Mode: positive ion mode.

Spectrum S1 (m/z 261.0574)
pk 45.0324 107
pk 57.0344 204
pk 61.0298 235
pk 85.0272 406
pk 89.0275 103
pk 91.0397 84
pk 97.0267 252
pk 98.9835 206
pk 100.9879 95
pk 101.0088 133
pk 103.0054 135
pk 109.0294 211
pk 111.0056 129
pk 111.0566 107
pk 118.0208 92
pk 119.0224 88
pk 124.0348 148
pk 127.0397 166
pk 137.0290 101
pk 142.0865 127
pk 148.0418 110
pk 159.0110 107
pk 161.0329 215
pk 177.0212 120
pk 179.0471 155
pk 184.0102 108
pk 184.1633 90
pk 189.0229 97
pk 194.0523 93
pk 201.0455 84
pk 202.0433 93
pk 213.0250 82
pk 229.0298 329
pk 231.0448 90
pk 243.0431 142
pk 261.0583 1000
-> Best ion formula, uncertain: C8H14NaO8+. This ion alone may not settle the call. RT = 86 s

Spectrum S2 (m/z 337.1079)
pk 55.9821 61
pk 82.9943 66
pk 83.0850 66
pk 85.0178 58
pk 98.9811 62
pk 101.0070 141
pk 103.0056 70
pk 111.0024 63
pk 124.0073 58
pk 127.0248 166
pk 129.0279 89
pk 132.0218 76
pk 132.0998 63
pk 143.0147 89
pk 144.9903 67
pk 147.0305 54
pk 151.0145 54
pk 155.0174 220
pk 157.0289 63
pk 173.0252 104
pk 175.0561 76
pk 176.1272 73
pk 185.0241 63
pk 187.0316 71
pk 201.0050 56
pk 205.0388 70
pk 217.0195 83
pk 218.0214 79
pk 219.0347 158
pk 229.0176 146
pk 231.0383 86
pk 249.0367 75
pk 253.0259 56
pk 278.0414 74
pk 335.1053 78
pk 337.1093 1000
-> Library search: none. No confident formula. Neutral losses: C6H10O5 to 175.0561. Small ions: 83.0850 C6H11+. RT = 86 s

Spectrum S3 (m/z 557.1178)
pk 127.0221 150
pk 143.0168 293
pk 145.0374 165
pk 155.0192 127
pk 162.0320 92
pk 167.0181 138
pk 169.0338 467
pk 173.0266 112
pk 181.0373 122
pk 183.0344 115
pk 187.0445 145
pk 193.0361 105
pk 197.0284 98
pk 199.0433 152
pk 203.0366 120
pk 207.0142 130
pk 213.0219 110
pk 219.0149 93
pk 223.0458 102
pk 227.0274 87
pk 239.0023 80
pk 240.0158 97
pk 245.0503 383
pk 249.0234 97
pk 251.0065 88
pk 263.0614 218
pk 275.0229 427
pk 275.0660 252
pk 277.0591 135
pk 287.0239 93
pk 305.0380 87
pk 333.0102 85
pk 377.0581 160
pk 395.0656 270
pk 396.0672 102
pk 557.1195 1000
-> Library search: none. No confident formula. Neutral losses: C6H10O5 to 395.0656. RT = 87 s

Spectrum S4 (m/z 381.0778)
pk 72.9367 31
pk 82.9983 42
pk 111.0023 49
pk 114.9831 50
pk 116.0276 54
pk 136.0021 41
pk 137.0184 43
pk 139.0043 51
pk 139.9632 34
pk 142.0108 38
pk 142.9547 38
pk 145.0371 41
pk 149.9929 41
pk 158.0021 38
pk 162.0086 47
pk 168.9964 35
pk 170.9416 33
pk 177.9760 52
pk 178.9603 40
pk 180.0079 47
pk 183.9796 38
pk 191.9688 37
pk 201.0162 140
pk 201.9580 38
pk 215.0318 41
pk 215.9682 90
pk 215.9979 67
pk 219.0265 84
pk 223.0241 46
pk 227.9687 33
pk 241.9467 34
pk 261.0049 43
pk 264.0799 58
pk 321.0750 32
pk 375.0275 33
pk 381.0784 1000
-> Best ion formula, uncertain: C15H18NaO10+. A better scan would help confirm this. RT = 88 s

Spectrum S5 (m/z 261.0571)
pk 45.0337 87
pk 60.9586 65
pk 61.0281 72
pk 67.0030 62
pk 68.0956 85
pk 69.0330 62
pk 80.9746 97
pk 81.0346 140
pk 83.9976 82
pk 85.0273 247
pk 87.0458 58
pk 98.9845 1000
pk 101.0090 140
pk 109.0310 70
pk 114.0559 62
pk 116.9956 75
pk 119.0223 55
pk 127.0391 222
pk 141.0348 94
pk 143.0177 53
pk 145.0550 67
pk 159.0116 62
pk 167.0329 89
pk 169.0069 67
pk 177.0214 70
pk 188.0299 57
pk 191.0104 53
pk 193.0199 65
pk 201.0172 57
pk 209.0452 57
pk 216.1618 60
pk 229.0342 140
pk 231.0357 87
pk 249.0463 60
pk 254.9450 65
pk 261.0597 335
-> Best ion formula, uncertain: C8H14NaO8+. This ion alone may not settle the call. Confidence 0.65. RT = 90 s.
Assigned peaks: 45.0337 C2H5O+ | 61.0281 C2H5O2+ | 67.0030 H3O4+ | 69.0330 C4H5O+ | 85.0273 C4H5O2+ | 127.0391 C6H7O3+ | 143.0177 C2H7O7+ | 167.0329 C8H7O4+ loss of H7NaO4 | 261.0597 C8H14NaO8+ (precursor)

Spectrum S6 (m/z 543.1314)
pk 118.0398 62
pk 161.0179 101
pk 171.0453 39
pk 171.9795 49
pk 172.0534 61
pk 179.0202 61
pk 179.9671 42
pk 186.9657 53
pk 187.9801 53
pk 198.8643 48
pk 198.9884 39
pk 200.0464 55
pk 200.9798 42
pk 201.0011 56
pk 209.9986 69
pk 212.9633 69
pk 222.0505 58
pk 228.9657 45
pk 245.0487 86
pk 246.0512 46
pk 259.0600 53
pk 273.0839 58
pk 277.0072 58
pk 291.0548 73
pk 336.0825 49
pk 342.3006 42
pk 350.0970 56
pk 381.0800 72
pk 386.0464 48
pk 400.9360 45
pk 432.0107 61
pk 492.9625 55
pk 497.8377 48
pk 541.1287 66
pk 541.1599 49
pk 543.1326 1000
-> Best ion formula, uncertain: C21H28NaO15+. A better scan would help confirm this. RT = 91 s

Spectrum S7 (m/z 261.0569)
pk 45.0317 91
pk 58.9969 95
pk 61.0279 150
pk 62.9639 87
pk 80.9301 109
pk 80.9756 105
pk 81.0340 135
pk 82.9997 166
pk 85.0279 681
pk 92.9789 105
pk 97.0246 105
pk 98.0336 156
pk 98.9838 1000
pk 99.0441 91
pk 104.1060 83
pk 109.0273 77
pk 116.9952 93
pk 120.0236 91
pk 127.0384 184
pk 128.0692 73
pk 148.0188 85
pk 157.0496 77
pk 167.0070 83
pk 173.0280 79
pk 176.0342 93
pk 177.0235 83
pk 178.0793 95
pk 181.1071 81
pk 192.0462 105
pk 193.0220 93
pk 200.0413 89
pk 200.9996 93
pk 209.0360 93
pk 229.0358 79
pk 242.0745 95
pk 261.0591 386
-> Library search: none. Ranked ion formulas (unconfirmed): C8H14NaO8+ (51% of fragment height). Small ions: 99.0441 C5H7O2+, 85.0279 C4H5O2+, 81.0340 C5H5O+, 61.0279 C2H5O2+. RT = 92 s

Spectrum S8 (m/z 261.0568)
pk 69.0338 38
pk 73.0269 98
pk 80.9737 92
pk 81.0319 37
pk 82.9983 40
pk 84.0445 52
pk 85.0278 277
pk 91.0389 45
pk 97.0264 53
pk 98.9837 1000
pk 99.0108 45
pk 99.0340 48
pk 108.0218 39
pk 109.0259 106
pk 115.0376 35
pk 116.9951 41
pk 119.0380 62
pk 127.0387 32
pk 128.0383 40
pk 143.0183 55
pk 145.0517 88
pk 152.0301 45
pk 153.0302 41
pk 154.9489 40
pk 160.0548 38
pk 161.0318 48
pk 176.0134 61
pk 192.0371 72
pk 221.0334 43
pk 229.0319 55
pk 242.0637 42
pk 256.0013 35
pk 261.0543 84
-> Best ion formula, uncertain: C8H14NaO8+. The call may need more than this one scan. Confidence 0.75. RT = 93 s.
Assigned peaks: 82.9983 H3O5+ | 85.0278 C4H5O2+ | 91.0389 C3H7O3+ | 97.0264 C3H6NaO2+ | 109.0259 C4H6NaO2+ | 143.0183 C2H7O7+ | 229.0319 C7H10NaO7+ loss of CH4O

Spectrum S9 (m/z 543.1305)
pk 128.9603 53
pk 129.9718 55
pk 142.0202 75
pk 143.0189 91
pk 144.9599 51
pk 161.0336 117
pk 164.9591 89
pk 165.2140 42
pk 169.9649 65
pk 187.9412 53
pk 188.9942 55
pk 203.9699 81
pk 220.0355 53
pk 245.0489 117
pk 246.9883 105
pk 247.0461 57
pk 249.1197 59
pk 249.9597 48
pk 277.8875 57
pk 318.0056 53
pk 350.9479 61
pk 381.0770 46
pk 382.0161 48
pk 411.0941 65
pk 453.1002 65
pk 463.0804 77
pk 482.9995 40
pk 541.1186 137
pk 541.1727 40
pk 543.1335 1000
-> Best ion formula, uncertain: C21H28NaO15+. A better scan would help confirm this. RT = 93 s

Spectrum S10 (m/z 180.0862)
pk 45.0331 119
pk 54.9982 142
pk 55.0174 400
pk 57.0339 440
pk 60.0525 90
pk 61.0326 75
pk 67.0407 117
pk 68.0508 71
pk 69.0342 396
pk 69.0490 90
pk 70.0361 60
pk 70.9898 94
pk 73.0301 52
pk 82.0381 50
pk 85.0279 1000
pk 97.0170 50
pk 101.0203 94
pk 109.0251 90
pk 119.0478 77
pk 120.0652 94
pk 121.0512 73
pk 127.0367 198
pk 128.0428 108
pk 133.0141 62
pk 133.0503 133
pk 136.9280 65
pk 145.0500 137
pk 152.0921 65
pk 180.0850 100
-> Composition C6H14NO5+; not identified further. Confidence 1.00. RT = 94 s.
Assigned peaks: 45.0331 C2H5O+ | 55.0174 C3H3O+ | 57.0339 C3H5O+ | 69.0342 C4H5O+ | 85.0279 C4H5O2+ loss of C2H9NO3 | 120.0652 C4H10NO3+ loss of C2H4O2 | 145.0500 C6H9O4+ loss of H2O + NH3 | 152.0921 C5H14NO4+ loss of CO | 180.0850 C6H14NO5+ (precursor)
Chance of each structure for C6H10O5 [M+NH4]+: 1,6-anhydro-b-glucose, OC1C2COC(O2)C(O)C1O 30% | 3-(hydroxymethyl)-2,7-dioxabicyclo[4.1.0]heptane-4,5-diol, OCC1OC2OC2C(O)C1O 5% | 2-(hydroxymethyl)-3,6-dihydro-2H-pyran-3,4,5-triol, OCC1OCC(O)=C(O)C1O 4% | 2-(hydroxymethyl)-5-(hydroxymethylidene)oxolane-3,4-diol, OC=C1OC(CO)C(O)C1O 4% | other 57%

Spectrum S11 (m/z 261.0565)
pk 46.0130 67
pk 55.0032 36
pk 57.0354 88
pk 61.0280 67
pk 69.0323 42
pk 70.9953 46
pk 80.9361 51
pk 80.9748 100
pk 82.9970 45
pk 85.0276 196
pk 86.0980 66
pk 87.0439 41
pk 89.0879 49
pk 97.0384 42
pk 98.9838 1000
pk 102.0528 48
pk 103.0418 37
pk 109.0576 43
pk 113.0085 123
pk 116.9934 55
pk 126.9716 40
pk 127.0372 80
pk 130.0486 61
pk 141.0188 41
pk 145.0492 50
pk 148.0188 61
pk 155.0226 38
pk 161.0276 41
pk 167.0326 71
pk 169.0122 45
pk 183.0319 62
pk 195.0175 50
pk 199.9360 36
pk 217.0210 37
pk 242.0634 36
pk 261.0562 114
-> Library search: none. No confident formula. Small ions: 85.0276 C4H5O2+, 61.0280 C2H5O2+. RT = 94 s

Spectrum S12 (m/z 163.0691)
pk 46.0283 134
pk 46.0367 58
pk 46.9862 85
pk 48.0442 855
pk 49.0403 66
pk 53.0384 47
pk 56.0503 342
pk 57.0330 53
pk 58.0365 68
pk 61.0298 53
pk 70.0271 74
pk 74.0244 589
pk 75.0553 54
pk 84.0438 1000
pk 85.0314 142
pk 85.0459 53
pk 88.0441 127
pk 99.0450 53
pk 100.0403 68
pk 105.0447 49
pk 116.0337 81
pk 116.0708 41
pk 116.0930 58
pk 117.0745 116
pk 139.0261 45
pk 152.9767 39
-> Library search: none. No confident formula. Small ions: 116.0337 C4H6NO3+, 84.0438 C4H6NO+, 57.0330 C3H5O+. RT = 95 s

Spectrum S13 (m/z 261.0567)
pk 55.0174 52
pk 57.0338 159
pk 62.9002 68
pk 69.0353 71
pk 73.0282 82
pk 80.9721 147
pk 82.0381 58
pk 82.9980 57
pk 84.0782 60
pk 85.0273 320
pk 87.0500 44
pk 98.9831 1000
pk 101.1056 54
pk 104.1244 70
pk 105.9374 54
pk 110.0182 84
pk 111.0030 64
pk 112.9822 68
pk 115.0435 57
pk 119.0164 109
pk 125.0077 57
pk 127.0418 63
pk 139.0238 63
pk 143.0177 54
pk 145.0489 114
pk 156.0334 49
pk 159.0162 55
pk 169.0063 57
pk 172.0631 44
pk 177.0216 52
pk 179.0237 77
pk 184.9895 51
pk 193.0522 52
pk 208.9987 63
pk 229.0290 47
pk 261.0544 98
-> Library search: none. No confident formula. Small ions: 73.0282 C3H5O2+, 57.0338 C3H5O+, 55.0174 C3H3O+. RT = 95 s

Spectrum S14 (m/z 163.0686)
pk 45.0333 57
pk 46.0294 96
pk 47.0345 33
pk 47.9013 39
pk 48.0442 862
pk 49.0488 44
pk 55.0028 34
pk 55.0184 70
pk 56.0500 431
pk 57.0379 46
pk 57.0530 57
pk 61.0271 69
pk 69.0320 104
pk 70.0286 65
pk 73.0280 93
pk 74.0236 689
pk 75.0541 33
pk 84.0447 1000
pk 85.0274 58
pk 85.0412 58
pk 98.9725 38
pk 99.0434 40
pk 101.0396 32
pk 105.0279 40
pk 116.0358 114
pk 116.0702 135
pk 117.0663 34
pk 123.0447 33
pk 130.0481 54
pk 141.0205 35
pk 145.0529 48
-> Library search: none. No confident formula. Small ions: 85.0274 C4H5O2+. RT = 95 s

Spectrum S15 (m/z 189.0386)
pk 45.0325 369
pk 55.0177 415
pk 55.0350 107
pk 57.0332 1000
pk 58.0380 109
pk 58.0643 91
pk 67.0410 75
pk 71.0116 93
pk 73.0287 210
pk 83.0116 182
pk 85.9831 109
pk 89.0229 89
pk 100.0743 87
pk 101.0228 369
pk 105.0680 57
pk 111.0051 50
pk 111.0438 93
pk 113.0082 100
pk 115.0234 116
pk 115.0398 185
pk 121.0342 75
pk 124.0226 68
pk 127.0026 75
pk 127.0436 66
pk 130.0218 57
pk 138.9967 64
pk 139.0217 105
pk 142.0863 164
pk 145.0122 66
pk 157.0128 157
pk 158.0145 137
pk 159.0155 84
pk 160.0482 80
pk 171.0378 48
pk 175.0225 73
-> Likely formula C7H8O6 ([M+H]+, ion C7H9O6+). A better scan would help confirm this. Confidence 0.85. RT = 96 s.
Assigned peaks: 45.0325 C2H5O+ | 55.0177 C3H3O+ | 57.0332 C3H5O+ | 73.0287 C3H5O2+ | 83.0116 C4H3O2+ | 89.0229 C3H5O3+ | 101.0228 C4H5O3+ loss of C3H4O3 | 111.0438 C6H7O2+ loss of CH2O4 | 113.0082 CH5O6+ loss of C6H4 | 127.0026 C5H3O4+ loss of C2H6O2 | 145.0122 C5H5O5+ loss of C2H4O | 157.0128 C6H5O5+ loss of CH4O | 175.0225 C6H7O6+ loss of CH2
Chance of each structure for C7H8O6 [M+H]+: COC(=O)C(O)C1OC(=O)C=C1O 7% | COC(=O)C1OC(=O)C(O)=C1OC (in silico) 6% | methyl 5-hydroxy-3,4-dioxooxane-2-carboxylate, COC(=O)C1OCC(O)C(=O)C1=O 5% | other 82%

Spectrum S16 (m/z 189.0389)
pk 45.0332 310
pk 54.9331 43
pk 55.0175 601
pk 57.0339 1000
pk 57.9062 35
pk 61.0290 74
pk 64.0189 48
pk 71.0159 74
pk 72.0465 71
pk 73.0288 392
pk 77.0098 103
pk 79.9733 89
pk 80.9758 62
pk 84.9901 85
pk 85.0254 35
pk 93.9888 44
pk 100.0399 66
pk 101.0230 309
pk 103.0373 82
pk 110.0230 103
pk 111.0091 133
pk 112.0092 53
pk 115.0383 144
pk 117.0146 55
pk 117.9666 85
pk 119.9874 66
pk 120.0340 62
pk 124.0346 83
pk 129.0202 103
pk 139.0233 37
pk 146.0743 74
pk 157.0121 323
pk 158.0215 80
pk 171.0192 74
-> Likely formula C7H8O6 ([M+H]+, ion C7H9O6+). Confidence 0.90. RT = 97 s.
Assigned peaks: 45.0332 C2H5O+ | 55.0175 C3H3O+ | 57.0339 C3H5O+ | 61.0290 C2H5O2+ | 73.0288 C3H5O2+ | 101.0230 C4H5O3+ loss of C3H4O3 | 115.0383 C5H7O3+ loss of C2H2O3 | 157.0121 C6H5O5+ loss of CH4O
Chance of each structure for C7H8O6 [M+H]+: 5-(1-hydroxy-2-methoxyethyl)oxolane-2,3,4-trione, COCC(O)C1OC(=O)C(=O)C1=O 5% | COC1=C(O)C(=O)OC1C(=O)CO (in silico) 4% | COC(=O)C1OC(=O)C(O)=C1OC (in silico) 4% | other 87%

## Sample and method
Sample origin: Nepenthes x ventrata
Acquired on: Bruker Daltonics maXis series
Preparation in this study: Tissue powder extracted with MeOH:ammonium acetate buffer (polar) or MTBE:MeOH:water (lipid); UPLC-ESI-qTOF (Bruker maXis), positive mode, data-dependent MS/MS; polar extracts injected concentrated and 1:10 diluted.
Method: concentrated injection, positive mode
Material: leaf blade
Extract: polar (methanol buffer)
Time: 72 h
Treatment: untreated (no prey)
Dataset: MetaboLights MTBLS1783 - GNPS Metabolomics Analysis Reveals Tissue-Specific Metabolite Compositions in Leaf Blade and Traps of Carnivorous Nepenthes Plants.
